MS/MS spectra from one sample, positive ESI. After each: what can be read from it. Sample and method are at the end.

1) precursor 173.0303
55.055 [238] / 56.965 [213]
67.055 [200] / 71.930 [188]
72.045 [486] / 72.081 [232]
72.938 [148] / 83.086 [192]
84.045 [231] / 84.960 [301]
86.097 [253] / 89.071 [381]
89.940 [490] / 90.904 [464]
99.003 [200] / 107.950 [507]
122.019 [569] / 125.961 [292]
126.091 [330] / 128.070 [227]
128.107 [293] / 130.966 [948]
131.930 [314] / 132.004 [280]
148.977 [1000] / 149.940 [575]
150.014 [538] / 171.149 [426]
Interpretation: Reads as inorganic or metal-containing ion. A better scan would help confirm this. Eluted at 0.6 min.

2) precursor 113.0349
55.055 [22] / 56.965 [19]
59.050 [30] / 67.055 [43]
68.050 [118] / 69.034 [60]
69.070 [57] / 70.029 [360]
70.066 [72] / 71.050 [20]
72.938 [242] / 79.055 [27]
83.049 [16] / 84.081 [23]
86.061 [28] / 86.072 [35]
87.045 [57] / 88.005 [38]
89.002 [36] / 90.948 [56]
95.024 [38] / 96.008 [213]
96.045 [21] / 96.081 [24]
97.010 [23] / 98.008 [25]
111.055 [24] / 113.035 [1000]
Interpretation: Losses from the precursor: NH3 to 96.008, H2O to 95.024, HNCO to 70.029. Fragments: 96.008 C4H2NO2+, 95.024 C4H3N2O+, 70.029 C3H4NO+. [M+H]+ of C4H4N2O2; best candidate, uncertain: Uracil, O=c1cc[nH]c(=O)[nH]1. Eluted at 0.6 min.

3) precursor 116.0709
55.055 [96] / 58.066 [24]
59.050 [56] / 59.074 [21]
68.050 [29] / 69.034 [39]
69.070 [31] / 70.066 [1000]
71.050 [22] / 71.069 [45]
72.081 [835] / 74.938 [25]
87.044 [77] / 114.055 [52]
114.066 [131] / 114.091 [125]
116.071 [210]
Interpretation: Losses from the precursor: CO2 to 72.081, CH2O2 to 70.066. Fragments: 87.044 C4H7O2+, 72.081 C4H10N+, 70.066 C4H8N+, 59.050 C3H7O+, 55.055 C4H7+. [M+H]+ of C5H9NO2; best candidate, uncertain: Proline, O=C(O)C1CCCN1. Eluted at 0.6 min.
Candidates for C5H9NO2 [M+H]+, with the chance of each: 68% Proline, O=C(O)C1CCCN1; 4% 2-imino-3-methylbutanoic acid, CC(C)C(=N)C(=O)O; 3% 2-(prop-1-enylamino)acetic acid, CC=CNCC(=O)O; 25% something else

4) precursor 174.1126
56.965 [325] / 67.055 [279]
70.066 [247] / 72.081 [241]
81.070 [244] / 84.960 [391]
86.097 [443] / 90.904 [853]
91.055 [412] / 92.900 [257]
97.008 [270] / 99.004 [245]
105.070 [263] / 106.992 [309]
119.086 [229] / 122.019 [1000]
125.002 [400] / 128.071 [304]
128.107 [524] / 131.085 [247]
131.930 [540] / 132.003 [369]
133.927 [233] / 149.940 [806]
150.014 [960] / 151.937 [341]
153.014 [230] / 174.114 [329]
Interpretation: Losses from the precursor: CH2O2 to 128.107, C2H6O to 128.071. Composition C8H16NO3+; not identified further. A better scan would help confirm this. Some main peaks are unassigned, so the spectrum may be mixed. Eluted at 0.6 min.

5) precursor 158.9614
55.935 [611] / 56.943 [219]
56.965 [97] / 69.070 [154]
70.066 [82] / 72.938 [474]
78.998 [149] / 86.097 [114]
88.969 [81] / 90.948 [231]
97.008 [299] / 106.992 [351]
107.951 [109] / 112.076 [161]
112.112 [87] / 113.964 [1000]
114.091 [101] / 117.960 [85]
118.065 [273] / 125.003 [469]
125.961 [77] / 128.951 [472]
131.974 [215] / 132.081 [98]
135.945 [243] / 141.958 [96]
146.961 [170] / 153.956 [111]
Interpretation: Reads as inorganic or metal-containing ion. Eluted at 0.6 min.

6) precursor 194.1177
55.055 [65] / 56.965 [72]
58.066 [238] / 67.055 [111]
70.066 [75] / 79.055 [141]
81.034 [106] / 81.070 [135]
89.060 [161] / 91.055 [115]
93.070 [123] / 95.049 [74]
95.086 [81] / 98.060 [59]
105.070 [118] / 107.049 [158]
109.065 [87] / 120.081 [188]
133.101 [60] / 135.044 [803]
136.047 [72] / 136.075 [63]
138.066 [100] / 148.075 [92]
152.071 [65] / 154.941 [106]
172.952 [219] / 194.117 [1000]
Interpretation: Losses from the precursor: C2H6O to 148.075, C3H9N to 135.044. Composition C11H16NO2+; not identified further. A better scan would help confirm this. Eluted at 0.6 min.

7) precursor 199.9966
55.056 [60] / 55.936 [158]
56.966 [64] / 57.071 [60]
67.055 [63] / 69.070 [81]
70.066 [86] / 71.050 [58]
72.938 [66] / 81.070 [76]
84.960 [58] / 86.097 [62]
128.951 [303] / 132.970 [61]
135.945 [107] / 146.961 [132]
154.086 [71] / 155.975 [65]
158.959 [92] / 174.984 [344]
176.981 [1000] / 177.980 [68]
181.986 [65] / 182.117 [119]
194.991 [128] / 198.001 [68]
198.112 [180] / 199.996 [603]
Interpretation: Probably not a sample metabolite as such: iron adduct ion, FeC2H9N4O2Na+. Eluted at 0.6 min.

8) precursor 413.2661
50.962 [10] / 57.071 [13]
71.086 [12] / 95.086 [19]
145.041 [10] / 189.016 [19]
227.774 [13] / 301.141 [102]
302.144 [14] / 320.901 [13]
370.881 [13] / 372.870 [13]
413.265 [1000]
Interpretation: Ion C24H38NaO4+, likely [M+Na]+ of C24H38O4; structure open. Class: Benzene and substituted derivatives. Eluted at 0.7 min.
Candidates for C24H38O4 [M+Na]+, with the chance of each: 30% Dioctyl Phthalate, CCCCCCCCOC(=O)c1ccccc1C(=O)OCCCCCCCC; 16% Diisooctyl phthalate, CC(C)CCCCCOC(=O)c1ccccc1C(=O)OCCCCCC(C)C; 54% something else

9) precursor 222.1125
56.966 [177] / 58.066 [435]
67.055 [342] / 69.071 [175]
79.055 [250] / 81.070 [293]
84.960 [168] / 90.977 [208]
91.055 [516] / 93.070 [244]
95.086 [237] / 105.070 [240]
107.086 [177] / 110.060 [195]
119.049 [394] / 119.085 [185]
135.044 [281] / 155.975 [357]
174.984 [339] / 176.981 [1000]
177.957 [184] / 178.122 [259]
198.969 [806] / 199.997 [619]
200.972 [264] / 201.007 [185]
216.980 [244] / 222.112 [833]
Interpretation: Losses from the precursor: CO2 to 178.122, C5H7NO3 to 93.070. Ion C12H16NO3+, likely [M+H]+ of C12H15NO3; structure open. A better scan would help confirm this. Eluted at 0.7 min.

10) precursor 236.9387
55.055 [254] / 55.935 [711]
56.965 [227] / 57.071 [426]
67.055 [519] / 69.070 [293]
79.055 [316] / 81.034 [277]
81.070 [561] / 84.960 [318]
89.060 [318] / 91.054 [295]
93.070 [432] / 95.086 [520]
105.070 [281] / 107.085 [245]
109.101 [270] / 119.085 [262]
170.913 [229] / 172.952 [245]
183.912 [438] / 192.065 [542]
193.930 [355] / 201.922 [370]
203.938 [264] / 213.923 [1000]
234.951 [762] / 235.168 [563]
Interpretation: Unassigned. Eluted at 0.7 min.

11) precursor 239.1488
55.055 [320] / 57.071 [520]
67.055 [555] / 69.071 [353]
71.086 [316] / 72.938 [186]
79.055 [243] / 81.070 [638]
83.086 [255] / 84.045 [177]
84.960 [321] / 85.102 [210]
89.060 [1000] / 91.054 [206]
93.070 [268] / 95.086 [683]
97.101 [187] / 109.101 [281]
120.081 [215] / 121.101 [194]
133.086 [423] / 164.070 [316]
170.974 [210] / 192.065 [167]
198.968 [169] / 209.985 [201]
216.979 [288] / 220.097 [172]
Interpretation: Small ions: 133.086 C6H13O3+, 89.060 C4H9O2+, 69.071 C5H9+, 67.055 C5H7+, 55.055 C4H7+. Commonly read as 133.086 (polyethylene glycol unit), 89.060 (polyethylene glycol unit), though other structures fit. Eluted at 0.7 min.

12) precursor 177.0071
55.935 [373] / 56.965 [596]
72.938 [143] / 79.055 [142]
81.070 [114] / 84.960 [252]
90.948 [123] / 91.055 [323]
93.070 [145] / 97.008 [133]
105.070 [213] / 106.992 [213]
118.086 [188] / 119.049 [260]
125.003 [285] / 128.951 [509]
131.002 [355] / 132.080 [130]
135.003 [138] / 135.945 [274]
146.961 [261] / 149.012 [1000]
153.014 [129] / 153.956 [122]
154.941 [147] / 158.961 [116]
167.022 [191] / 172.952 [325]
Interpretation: Probably not a sample metabolite as such: iron adduct ion, FeC2H9N4O2+. Eluted at 0.7 min.

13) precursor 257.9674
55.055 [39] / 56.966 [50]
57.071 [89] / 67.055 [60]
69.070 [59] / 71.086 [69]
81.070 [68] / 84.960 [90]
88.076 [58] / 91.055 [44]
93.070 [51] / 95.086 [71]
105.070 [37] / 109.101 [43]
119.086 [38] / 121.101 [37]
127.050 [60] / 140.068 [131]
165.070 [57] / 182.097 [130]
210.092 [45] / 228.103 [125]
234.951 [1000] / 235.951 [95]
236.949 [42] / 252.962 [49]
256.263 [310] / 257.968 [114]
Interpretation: Reads as inorganic or metal-containing ion. A better scan would help confirm this. Eluted at 0.7 min.

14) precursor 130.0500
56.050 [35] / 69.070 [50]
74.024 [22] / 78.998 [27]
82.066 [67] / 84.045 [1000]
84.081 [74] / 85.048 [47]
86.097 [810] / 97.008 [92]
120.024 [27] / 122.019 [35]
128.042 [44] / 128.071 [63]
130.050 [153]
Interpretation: Losses from the precursor: CH2O2 to 84.045. [M+H]+ of C5H7NO3; probably Pyroglutamic acid, O=C1CCC(C(=O)O)N1 or a near isomer. Eluted at 0.7 min.
Candidates for C5H7NO3 [M+H]+, with the chance of each: 39% Pyroglutamic acid, O=C1CCC(C(=O)O)N1; 3% 4-hydroxy-2,3-dihydro-1H-pyrrole-2-carboxylic acid, O=C(O)C1CC(O)=CN1; 58% something else

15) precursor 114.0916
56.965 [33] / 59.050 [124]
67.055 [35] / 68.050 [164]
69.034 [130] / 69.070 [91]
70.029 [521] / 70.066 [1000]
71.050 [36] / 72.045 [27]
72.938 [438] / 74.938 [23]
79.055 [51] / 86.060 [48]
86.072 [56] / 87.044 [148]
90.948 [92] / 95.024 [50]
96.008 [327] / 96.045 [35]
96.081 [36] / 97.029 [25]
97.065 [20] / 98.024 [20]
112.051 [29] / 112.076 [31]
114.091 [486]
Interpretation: Losses from the precursor: C2H7N to 69.034, C2H6O to 68.050. Main product ions: 70.066 C4H8N+, 70.029 C3H4NO+, 69.034 C4H5O+, 68.050 C4H6N+. Ion C6H12NO+, likely [M+H]+ of C6H11NO; structure open. Eluted at 0.7 min.
Candidates, with the chance of each: 7% Aminocaproic acid, NCCCCCC(=O)O as [M+H-H2O]+; 4% 2,4,5-trimethyl-2,5-dihydro-1,3-oxazole, CC1=NC(C)OC1C as [M+H]+; 3% 2-[[(1E)-buta-1,3-dienyl]amino]ethanol, C=CC=CNCCO as [M+H]+; 86% something else

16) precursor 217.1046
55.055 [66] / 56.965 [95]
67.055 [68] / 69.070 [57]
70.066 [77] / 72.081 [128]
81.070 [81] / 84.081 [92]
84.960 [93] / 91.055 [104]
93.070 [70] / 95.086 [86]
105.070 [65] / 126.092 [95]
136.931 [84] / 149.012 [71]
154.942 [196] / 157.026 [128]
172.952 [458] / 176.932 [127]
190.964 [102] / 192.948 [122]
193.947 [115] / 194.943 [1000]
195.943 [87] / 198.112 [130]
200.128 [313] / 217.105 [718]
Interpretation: Reads as inorganic or metal-containing ion. A better scan would help confirm this. Eluted at 0.7 min.

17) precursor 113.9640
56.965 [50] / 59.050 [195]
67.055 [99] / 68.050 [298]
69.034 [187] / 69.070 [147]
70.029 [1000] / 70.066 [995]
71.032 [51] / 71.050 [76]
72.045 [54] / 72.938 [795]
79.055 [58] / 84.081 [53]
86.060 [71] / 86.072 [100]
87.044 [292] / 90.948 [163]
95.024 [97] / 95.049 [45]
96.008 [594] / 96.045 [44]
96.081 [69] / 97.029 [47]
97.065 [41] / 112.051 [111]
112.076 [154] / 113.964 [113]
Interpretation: Probably not a sample metabolite as such: iron adduct ion, FeC2H4NO+. A better scan would help confirm this. Eluted at 0.7 min.

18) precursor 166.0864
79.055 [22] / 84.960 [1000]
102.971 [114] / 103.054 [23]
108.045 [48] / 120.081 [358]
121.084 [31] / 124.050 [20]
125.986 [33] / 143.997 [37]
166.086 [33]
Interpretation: Losses from the precursor: CH2O2 to 120.081. Ion C9H12NO2+, likely [M+H]+ of C9H11NO2; structure open. Some main peaks are unassigned, so the spectrum may be mixed. Eluted at 0.7 min.

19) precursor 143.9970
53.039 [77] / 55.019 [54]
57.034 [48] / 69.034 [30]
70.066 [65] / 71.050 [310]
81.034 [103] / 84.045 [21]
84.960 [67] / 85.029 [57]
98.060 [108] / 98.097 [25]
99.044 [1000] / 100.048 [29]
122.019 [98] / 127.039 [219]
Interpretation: Reads as inorganic or metal-containing ion. A better scan would help confirm this. Eluted at 0.7 min.

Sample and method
Acquired on: Q Exactive Plus
Run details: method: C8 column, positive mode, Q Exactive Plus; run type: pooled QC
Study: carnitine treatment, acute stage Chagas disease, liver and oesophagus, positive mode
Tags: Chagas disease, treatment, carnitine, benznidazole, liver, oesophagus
